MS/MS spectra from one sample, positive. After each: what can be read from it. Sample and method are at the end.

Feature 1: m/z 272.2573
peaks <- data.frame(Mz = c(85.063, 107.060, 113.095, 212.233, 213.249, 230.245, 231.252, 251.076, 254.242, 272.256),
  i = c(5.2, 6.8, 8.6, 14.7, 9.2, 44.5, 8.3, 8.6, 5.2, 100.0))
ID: Best ion formula, uncertain: C16H34NO2+. This scan alone may not settle the call. tR 361 s.

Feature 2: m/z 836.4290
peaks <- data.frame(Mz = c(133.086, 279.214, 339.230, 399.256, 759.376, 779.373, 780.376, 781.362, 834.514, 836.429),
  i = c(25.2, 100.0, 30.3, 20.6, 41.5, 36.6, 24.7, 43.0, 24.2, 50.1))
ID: Best ion formula, uncertain: C39H66NO18+. Another ion of the same compound would help confirm this. tR 362 s.

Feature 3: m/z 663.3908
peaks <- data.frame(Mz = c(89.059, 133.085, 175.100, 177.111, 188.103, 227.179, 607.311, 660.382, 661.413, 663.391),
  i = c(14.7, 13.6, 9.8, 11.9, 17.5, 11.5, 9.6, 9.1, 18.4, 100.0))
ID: Best ion formula, uncertain: C33H59O13+. This scan alone may not settle the call. tR 363 s.

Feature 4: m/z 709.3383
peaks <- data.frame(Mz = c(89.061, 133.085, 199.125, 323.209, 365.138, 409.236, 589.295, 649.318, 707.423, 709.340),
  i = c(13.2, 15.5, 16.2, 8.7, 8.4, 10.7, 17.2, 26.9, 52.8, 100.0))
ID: Best ion formula, uncertain: C34H54NaO14+. This scan alone may not settle the call. tR 364 s.

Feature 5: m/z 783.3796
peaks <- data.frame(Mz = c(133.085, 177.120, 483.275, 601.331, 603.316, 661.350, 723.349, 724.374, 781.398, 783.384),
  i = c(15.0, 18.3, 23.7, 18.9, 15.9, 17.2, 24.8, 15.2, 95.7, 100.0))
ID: Precursor loses C6H12O6 to 603.316. tR 365 s.

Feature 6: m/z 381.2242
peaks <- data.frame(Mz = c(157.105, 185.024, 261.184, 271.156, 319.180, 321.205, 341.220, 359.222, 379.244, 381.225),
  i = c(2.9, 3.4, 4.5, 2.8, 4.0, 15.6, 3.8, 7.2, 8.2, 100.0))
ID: Best ion formula, uncertain: C19H34NaO6+. This scan alone may not settle the call. tR 366 s.

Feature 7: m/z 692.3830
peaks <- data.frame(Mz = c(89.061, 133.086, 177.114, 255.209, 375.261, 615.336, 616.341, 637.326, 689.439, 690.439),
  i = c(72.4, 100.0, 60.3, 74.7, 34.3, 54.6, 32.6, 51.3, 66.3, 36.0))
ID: Best ion formula, uncertain: C33H58NO14+. This scan alone may not settle the call. Estimated probability 0.79. tR 366 s.
Fragment ions: 637.326 C29H51NO14+• | 616.341 C31H52O12+• | 615.336 C31H51O12+ | 255.209 C19H27+

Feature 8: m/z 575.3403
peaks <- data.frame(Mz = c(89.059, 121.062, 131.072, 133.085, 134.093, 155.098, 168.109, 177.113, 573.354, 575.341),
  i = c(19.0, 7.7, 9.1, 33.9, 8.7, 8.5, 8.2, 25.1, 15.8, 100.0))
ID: Best ion formula, uncertain: C29H51O11+. This scan alone may not settle the call. tR 366 s.

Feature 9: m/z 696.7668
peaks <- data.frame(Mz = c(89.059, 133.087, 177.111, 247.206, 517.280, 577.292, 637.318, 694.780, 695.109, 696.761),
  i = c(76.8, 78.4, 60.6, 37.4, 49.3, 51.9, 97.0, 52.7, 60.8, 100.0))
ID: Fragments with one fitting formula: 89.059 C4H9O2+. Commonly read as 89.059 (polyethylene glycol unit), though other structures fit. tR 368 s.

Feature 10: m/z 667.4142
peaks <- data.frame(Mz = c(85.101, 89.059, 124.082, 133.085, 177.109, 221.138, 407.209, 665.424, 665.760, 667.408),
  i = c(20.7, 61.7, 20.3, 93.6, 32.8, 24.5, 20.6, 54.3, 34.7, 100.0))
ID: Fragments with one fitting formula: 89.059 C4H9O2+, 85.101 C6H13+. Commonly read as 89.059 (polyethylene glycol unit), though other structures fit. tR 368 s.

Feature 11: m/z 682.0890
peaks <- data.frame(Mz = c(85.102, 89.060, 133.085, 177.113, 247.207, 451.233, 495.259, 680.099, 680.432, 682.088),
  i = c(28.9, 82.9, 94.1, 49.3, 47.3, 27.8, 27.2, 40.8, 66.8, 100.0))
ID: Fragments with one fitting formula: 89.060 C4H9O2+, 85.102 C6H13+. Commonly read as 89.060 (polyethylene glycol unit), though other structures fit. tR 369 s.

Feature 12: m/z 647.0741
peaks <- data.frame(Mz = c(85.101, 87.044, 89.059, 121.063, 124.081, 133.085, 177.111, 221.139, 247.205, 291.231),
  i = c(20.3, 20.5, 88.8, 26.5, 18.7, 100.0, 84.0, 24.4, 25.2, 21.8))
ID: Fragments with one fitting formula: 89.059 C4H9O2+, 87.044 C4H7O2+, 85.101 C6H13+. Commonly read as 89.059 (polyethylene glycol unit), though other structures fit. tR 369 s.

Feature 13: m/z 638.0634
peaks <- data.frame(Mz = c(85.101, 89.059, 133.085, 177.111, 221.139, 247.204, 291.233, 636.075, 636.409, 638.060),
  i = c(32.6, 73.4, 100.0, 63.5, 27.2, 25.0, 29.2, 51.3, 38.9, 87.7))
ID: Fragments with one fitting formula: 89.059 C4H9O2+, 85.101 C6H13+. Commonly read as 89.059 (polyethylene glycol unit), though other structures fit. tR 369 s.

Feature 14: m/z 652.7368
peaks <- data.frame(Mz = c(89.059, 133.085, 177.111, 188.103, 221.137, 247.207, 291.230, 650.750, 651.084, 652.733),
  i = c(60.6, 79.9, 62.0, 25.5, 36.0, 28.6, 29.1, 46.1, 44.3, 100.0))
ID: Fragments with one fitting formula: 89.059 C4H9O2+. Commonly read as 89.059 (polyethylene glycol unit), though other structures fit. tR 369 s.

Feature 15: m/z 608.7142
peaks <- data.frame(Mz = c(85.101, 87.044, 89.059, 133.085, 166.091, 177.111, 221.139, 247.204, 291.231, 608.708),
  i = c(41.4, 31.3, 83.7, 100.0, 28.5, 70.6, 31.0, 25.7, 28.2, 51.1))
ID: Fragments with one fitting formula: 89.059 C4H9O2+, 87.044 C4H7O2+, 85.101 C6H13+. Commonly read as 89.059 (polyethylene glycol unit), though other structures fit. tR 369 s.

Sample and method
Organism or sample type: Homo sapiens
Acquired on: maXis
Study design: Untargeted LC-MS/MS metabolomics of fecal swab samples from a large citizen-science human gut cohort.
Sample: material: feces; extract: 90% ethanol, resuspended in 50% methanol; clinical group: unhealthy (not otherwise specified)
Project: AmericanGut3K dataset
